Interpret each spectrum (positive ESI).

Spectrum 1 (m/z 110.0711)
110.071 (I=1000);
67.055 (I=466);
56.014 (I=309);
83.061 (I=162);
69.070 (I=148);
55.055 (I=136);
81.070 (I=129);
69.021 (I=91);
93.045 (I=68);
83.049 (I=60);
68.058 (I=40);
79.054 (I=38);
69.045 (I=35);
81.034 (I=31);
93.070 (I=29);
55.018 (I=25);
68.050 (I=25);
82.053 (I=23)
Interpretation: Likely formula C5H7N3 ([M+H]+, ion C5H8N3+). Retention 0.2 min.

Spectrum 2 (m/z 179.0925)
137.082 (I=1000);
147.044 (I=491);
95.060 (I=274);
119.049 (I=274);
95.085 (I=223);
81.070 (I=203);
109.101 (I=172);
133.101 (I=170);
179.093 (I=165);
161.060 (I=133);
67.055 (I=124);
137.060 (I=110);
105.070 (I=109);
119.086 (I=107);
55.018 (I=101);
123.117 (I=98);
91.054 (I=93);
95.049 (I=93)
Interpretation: Likely formula C8H10N4O ([M+H]+, ion C8H11N4O+). This scan alone may not settle the call. Retention 0.1 min.
Fragment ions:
- 55.018 C3H3O+
- 67.055 C5H7+
- 81.070 C6H9+ (C2H2N4O lost)
- 95.049 C6H7O+ (C2H4N4 lost)
- 95.060 C5H7N2+ (C3H4N2O lost)
- 137.082 C6H9N4+ (C2H2O lost)
- 179.093 C8H11N4O+ precursor

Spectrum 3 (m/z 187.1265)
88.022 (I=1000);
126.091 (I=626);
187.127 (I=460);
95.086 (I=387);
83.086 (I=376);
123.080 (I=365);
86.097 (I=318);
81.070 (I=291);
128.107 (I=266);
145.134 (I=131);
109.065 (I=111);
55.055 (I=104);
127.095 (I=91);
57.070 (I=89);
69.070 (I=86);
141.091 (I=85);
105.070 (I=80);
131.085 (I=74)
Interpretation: Best ion formula, uncertain: C9H19N2S+. Retention 0.3 min.
Possible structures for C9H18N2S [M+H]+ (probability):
- 3-cyclohexyl-1,1-dimethylthiourea, CN(C)C(=S)NC1CCCCC1, p=0.49
- something else, p=0.51
Fragment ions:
- 55.055 C4H7+
- 57.070 C4H9+
- 69.070 C5H9+
- 81.070 C6H9+
- 83.086 C6H11+
- 86.097 C5H12N+
- 88.022 C3H6NS+ (C6H13N lost)
- 95.086 C7H11+ (C2H8N2S lost)
- 187.127 C9H19N2S+ precursor

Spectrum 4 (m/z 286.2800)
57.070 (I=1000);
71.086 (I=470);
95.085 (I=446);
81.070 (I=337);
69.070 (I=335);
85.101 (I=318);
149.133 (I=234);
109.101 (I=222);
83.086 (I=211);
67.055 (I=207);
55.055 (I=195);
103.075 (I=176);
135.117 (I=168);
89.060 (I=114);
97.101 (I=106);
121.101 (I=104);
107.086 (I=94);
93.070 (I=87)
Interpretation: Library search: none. No confident formula. Fragments with one fitting formula: 85.101 C6H13+, 83.086 C6H11+, 81.070 C6H9+, 71.086 C5H11+, 69.070 C5H9+, 67.055 C5H7+, 57.070 C4H9+, 55.055 C4H7+. Retention 0.4 min.

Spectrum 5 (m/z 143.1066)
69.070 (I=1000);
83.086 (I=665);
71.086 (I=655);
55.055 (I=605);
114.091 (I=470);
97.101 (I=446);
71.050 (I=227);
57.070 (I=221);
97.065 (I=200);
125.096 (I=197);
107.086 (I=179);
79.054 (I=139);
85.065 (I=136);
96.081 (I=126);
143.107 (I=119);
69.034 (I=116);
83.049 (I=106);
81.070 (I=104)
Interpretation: Likely formula C8H14O2 ([M+H]+, ion C8H15O2+). Retention 0.1 min.
Possible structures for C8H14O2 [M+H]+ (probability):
- CCCC1CCCC(=O)O1, p=0.10
- something else, p=0.90
Fragment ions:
- 55.055 C4H7+ (C4H8O2 lost)
- 57.070 C4H9+ (C4H6O2 lost)
- 69.034 C4H5O+ (C4H10O lost)
- 69.070 C5H9+ (C3H6O2 lost)
- 71.050 C4H7O+ (C4H8O lost)
- 71.086 C5H11+ (C3H4O2 lost)
- 79.054 C6H7+ (C2H8O2 lost)
- 81.070 C6H9+ (C2H6O2 lost)
- 83.049 C5H7O+ (C3H8O lost)
- 83.086 C6H11+ (C2H4O2 lost)
- 85.065 C5H9O+ (C3H6O lost)
- 97.065 C6H9O+ (C2H6O lost)
- 97.101 C7H13+ (CH2O2 lost)
- 107.086 C8H11+ (2 H2O lost)
- 143.107 C8H15O2+ precursor

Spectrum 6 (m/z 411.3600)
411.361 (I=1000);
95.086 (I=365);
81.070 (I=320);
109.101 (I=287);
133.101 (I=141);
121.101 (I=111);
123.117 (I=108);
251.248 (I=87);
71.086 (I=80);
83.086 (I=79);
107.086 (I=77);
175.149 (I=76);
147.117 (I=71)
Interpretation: Best ion formula, uncertain: C29H47O+. Retention 0.3 min.
Fragment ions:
- 71.086 C5H11+
- 81.070 C6H9+
- 83.086 C6H11+
- 95.086 C7H11+
- 107.086 C8H11+
- 109.101 C8H13+
- 123.117 C9H15+
- 147.117 C11H15+
- 175.149 C13H19+
- 411.361 C29H47O+ precursor

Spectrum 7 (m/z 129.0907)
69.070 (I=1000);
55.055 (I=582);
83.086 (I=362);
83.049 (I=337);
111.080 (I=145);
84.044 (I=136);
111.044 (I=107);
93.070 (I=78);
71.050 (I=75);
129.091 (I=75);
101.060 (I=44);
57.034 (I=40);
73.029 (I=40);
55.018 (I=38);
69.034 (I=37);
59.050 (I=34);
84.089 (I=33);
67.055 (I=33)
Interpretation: Likely formula C7H12O2 ([M+H]+, ion C7H13O2+). Retention 0.4 min.
Fragment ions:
- 55.055 C4H7+ (C3H6O2 lost)
- 57.034 C3H5O+ (C4H8O lost)
- 69.070 C5H9+ (C2H4O2 lost)
- 71.050 C4H7O+ (C3H6O lost)
- 73.029 C3H5O2+ (C4H8 lost)
- 83.049 C5H7O+ (C2H6O lost)
- 83.086 C6H11+ (CH2O2 lost)
- 93.070 C7H9+ (2 H2O lost)
- 101.060 C5H9O2+ (C2H4 lost)
- 111.080 C7H11O+ (H2O lost)
- 129.091 C7H13O2+ precursor

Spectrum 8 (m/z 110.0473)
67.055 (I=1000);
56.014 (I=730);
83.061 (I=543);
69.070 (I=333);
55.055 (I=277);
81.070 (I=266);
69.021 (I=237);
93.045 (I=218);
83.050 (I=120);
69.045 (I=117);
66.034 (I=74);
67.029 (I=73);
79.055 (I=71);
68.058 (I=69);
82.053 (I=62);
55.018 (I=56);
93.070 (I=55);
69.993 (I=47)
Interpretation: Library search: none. No confident formula. Fragments with one fitting formula: 93.045 C5H5N2+, 69.045 C3H5N2+, 67.029 C3H3N2+, 66.034 C4H4N+, 56.014 C2H2NO+, 55.018 C3H3O+. Retention 0.3 min.

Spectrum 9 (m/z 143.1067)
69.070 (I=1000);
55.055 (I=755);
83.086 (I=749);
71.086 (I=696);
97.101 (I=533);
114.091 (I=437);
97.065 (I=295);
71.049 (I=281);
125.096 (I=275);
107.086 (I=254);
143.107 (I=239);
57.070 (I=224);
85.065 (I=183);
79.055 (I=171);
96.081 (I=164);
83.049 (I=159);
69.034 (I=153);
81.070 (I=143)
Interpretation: Likely formula C8H14O2 ([M+H]+, ion C8H15O2+). Retention 0.5 min.
Possible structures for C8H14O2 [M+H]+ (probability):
- CCCC1CCCC(=O)O1, p=0.10
- something else, p=0.90
Fragment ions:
- 55.055 C4H7+ (C4H8O2 lost)
- 57.070 C4H9+ (C4H6O2 lost)
- 69.034 C4H5O+ (C4H10O lost)
- 69.070 C5H9+ (C3H6O2 lost)
- 71.049 C4H7O+ (C4H8O lost)
- 71.086 C5H11+ (C3H4O2 lost)
- 79.055 C6H7+ (C2H8O2 lost)
- 81.070 C6H9+ (C2H6O2 lost)
- 83.049 C5H7O+ (C3H8O lost)
- 83.086 C6H11+ (C2H4O2 lost)
- 85.065 C5H9O+ (C3H6O lost)
- 97.065 C6H9O+ (C2H6O lost)
- 97.101 C7H13+ (CH2O2 lost)
- 107.086 C8H11+ (2 H2O lost)
- 143.107 C8H15O2+ precursor

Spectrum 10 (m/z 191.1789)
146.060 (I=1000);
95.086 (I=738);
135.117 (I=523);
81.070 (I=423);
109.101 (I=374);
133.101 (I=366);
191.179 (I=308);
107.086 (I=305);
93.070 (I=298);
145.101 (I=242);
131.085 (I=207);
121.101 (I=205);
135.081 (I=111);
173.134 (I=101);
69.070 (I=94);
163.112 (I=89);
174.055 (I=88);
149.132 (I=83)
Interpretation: The ion is C14H23+. Retention 0.4 min.
Fragment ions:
- 69.070 C5H9+
- 81.070 C6H9+
- 93.070 C7H9+ (C7H14 lost)
- 95.086 C7H11+ (C7H12 lost)
- 107.086 C8H11+ (C6H12 lost)
- 109.101 C8H13+ (C6H10 lost)
- 135.117 C10H15+ (C4H8 lost)
- 149.132 C11H17+ (C3H6 lost)
- 191.179 C14H23+ precursor

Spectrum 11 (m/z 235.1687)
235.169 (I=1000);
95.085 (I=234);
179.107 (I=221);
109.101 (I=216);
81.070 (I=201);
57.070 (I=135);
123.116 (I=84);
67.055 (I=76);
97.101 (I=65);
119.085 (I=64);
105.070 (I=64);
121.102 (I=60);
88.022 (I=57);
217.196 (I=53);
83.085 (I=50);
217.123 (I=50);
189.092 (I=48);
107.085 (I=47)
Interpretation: Likely 3,5-Ditert-butyl-4-hydroxybenzaldehyde, CC(C)(C)c1cc(C=O)cc(C(C)(C)C)c1O or a close isomer (C15H22O2, [M+H]+). Retention 0.1 min.
Possible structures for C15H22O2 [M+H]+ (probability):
- 3,5-Ditert-butyl-4-hydroxybenzaldehyde, CC(C)(C)c1cc(C=O)cc(C(C)(C)C)c1O, p=0.46
- 3,5-Di-tert-butylsalicylaldehyde, CC(C)(C)c1cc(C=O)c(O)c(C(C)(C)C)c1, p=0.09
- something else, p=0.45
Fragment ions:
- 57.070 C4H9+
- 67.055 C5H7+
- 81.070 C6H9+
- 83.085 C6H11+
- 95.085 C7H11+
- 97.101 C7H13+
- 105.070 C8H9+
- 107.085 C8H11+
- 109.101 C8H13+
- 119.085 C9H11+
- 123.116 C9H15+
- 179.107 C11H15O2+ (C4H8 lost)
- 235.169 C15H23O2+ precursor

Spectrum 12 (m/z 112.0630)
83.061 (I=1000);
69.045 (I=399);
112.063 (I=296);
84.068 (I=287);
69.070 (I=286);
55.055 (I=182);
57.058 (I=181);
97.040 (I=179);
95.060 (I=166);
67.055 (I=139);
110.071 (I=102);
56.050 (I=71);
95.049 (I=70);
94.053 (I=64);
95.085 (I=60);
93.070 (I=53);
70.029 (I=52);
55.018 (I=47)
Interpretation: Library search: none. No confident formula. Losses from the precursor: CO to 84.068. Fragments with one fitting formula: 97.040 C4H5N2O+, 95.060 C5H7N2+, 83.061 C4H7N2+, 70.029 C3H4NO+, 69.045 C3H5N2+, 67.055 C5H7+, 56.050 C3H6N+, 55.055 C4H7+. Retention 0.1 min.

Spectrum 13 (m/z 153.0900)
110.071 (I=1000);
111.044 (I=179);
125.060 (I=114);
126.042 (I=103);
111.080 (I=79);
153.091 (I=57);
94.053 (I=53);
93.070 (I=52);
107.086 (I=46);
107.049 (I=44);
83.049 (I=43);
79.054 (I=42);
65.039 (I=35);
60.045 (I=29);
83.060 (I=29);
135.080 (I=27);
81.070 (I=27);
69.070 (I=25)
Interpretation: Likely formula C9H12O2 ([M+H]+, ion C9H13O2+). Retention 0.3 min.

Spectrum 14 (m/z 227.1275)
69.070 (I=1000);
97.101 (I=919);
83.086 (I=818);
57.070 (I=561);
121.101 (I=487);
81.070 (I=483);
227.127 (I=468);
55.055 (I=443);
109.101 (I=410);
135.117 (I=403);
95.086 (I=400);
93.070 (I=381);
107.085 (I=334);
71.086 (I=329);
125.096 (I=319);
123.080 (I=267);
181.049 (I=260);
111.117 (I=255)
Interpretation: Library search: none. No confident formula. Losses from the precursor: C5H8O4 to 95.086, C6H10O4 to 81.070. Fragments with one fitting formula: 135.117 C10H15+, 111.117 C8H15+, 109.101 C8H13+, 107.085 C8H11+, 97.101 C7H13+, 95.086 C7H11+, 93.070 C7H9+, 83.086 C6H11+, 81.070 C6H9+, 71.086 C5H11+, 69.070 C5H9+, 57.070 C4H9+, 55.055 C4H7+. Retention 0.3 min.

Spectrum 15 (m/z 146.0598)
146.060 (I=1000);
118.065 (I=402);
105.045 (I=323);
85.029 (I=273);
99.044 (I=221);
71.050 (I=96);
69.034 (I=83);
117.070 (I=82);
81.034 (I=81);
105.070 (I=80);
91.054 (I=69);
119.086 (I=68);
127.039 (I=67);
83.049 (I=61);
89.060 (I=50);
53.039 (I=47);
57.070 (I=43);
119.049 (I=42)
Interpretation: The ion is C9H8NO+. Retention 0.4 min.

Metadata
Source: Homo sapiens
Mass spectrometer: Q Exactive
Preparation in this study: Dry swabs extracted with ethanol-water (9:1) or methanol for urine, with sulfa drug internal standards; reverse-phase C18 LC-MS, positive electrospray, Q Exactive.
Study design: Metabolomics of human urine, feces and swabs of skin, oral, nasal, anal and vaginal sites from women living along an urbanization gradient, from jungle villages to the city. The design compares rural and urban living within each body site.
Sample metadata: method: C18 positive ESI, Q Exactive; material: anal region; clinical group: healthy; extract: ethanol-water (9:1)
Data set: Amerindians UrbanizationGradient
